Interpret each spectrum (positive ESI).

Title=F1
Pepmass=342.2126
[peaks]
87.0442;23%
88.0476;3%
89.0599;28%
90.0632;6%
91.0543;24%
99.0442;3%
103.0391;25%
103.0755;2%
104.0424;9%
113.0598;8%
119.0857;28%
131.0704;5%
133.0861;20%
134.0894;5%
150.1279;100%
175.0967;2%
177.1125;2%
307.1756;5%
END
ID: Best ion formula, uncertain: C14H32NO8+. RT 3.3 min.
Structure candidates for C14H28O8 [M+NH4]+, most likely first: formylmethyl hexaethylene glycol, O=CCOCCOCCOCCOCCOCCOCCO 14%; other 86%
Fragment ions: 307.1756 C14H27O7+; 150.1279 C10H16N+; 131.0704 C6H11O3+; 119.0857 C9H11+; 113.0598 C6H9O2+; 103.0391 C4H7O3+; 91.0543 C7H7+; 89.0599 C4H9O2+; 87.0442 C4H7O2+

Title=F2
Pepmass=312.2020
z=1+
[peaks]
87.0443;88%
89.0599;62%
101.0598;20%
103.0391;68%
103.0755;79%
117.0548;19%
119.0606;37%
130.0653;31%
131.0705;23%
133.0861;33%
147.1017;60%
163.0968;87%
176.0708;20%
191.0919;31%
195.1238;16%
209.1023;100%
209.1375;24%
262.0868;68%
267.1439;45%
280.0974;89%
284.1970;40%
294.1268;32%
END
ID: Best ion formula, uncertain: C13H30NO7+. RT 3.4 min.
Fragment ions: 267.1439 C11H23O7+; 209.1023 C8H17O6+; 195.1238 C8H19O5+; 163.0968 C7H15O4+; 147.1017 C7H15O3+; 131.0705 C6H11O3+; 117.0548 C5H9O3+; 103.0755 C5H11O2+; 103.0391 C4H7O3+; 101.0598 C5H9O2+; 89.0599 C4H9O2+; 87.0443 C4H7O2+

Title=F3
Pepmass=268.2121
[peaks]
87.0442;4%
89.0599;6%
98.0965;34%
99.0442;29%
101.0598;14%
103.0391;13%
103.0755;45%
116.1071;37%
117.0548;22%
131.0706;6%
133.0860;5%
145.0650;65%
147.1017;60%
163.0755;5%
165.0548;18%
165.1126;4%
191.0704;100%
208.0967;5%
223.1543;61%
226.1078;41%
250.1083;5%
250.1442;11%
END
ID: Ion formula C12H30NO5+; adduct and structure open. Class: Organooxygen compounds. This scan alone may not settle the call. RT 3.4 min.
Fragment ions: 223.1543 C10H23O5+; 165.1126 C7H17O4+; 147.1017 C7H15O3+; 131.0706 C6H11O3+; 117.0548 C5H9O3+; 103.0755 C5H11O2+; 103.0391 C4H7O3+; 101.0598 C5H9O2+; 99.0442 C5H7O2+; 89.0599 C4H9O2+

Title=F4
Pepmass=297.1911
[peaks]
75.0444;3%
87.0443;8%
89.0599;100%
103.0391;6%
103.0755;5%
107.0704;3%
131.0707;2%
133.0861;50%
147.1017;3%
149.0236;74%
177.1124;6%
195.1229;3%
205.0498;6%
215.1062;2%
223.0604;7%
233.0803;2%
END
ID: C13H29O7+; most likely C13H28O7 as [M+H]+. No structure assigned. RT 3.4 min.
Structure candidates for C13H28O7 [M+H]+, most likely first: hexaethylene glycol monomethyl ether, COCCOCCOCCOCCOCCOCCO 20%; other 80%
Fragment ions: 177.1124 C8H17O4+; 103.0755 C5H11O2+; 103.0391 C4H7O3+; 89.0599 C4H9O2+; 87.0443 C4H7O2+

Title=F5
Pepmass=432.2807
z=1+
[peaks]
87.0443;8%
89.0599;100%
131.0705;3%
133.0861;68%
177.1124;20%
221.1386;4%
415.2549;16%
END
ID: Likely Nonaethylene glycol, OCCOCCOCCOCCOCCOCCOCCOCCOCCO (C18H38O10, [M+NH4]+). Class: Organooxygen compounds. RT 3.5 min.
Structure candidates for C18H38O10 [M+NH4]+, most likely first: Nonaethylene glycol, OCCOCCOCCOCCOCCOCCOCCOCCOCCO 72%; other 28%
Fragment ions: 415.2549 C18H39O10+; 177.1124 C8H17O4+; 89.0599 C4H9O2+; 87.0443 C4H7O2+

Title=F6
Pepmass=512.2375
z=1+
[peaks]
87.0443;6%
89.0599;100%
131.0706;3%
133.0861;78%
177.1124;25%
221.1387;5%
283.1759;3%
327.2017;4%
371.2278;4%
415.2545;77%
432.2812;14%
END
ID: Likely O=S(=O)(O)OCCOCCOCCOCCOCCOCCOCCOCCOCCO (C18H38O13S, [M+NH4]+). Class: Organic sulfuric acids and derivatives. RT 3.5 min.
Structure candidates for C18H38O13S [M+NH4]+, most likely first: O=S(=O)(O)OCCOCCOCCOCCOCCOCCOCCOCCOCCO 72%; other 28%
Fragment ions: 415.2545 C18H39O10+; 327.2017 C14H31O8+; 221.1387 C10H21O5+; 177.1124 C8H17O4+; 89.0599 C4H9O2+; 87.0443 C4H7O2+

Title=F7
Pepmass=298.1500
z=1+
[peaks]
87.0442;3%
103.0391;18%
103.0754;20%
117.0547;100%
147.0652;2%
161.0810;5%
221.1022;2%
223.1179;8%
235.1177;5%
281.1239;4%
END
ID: Tentatively COC(=O)COCCOCCOCCOCC(=O)O (C11H20O8, [M+NH4]+). Class: Carboxylic acids and derivatives. RT 3.5 min.
Structure candidates for C11H20O8 [M+NH4]+, most likely first: COC(=O)COCCOCCOCCOCC(=O)O 57%; other 43%
Fragment ions: 281.1239 C11H21O8+; 235.1177 C10H19O6+; 223.1179 C9H19O6+; 161.0810 C7H13O4+; 117.0547 C5H9O3+; 103.0754 C5H11O2+; 103.0391 C4H7O3+

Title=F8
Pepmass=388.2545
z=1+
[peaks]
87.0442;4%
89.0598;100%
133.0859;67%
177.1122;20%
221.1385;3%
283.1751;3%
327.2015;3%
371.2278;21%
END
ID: Tentatively Octaethylene glycol, OCCOCCOCCOCCOCCOCCOCCOCCO (C16H34O9, [M+NH4]+). Class: Organooxygen compounds. RT 3.5 min.
Structure candidates for C16H34O9 [M+NH4]+, most likely first: Octaethylene glycol, OCCOCCOCCOCCOCCOCCOCCOCCO 59%; other 41%
Fragment ions: 371.2278 C16H35O9+; 177.1122 C8H17O4+; 89.0598 C4H9O2+; 87.0442 C4H7O2+

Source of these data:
Source given for the study: environmental samples
Acquired on: Q Exactive
Preparation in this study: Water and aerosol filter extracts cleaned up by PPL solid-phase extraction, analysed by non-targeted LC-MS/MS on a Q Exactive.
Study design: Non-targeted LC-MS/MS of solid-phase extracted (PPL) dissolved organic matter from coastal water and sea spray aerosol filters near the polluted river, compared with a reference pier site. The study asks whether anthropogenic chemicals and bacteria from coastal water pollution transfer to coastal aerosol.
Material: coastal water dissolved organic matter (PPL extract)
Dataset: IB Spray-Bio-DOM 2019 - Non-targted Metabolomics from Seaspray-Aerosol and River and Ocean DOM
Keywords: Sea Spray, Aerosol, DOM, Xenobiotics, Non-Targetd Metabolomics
